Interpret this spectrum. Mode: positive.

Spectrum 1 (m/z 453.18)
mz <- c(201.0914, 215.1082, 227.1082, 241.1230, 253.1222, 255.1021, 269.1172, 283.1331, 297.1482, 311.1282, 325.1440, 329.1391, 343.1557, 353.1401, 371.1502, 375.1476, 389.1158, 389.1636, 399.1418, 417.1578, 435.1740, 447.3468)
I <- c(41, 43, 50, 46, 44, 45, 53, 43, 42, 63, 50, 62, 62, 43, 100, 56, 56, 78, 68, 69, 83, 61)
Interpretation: Likely metal adduct ion. Estimated probability 0.57. Retention 4.6 min.

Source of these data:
Source given for the study: environmental samples
Mass spectrometer: Q Exactive
Preparation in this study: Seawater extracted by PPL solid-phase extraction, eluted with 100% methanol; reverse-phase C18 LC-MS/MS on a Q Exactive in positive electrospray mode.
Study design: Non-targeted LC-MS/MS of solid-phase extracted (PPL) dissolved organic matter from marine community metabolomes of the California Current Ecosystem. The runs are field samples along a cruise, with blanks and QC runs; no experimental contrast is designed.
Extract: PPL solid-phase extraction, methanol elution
Material: seawater dissolved organic matter
Latitude and longitude as deposited: 34.85 N, 121.52 W
Method: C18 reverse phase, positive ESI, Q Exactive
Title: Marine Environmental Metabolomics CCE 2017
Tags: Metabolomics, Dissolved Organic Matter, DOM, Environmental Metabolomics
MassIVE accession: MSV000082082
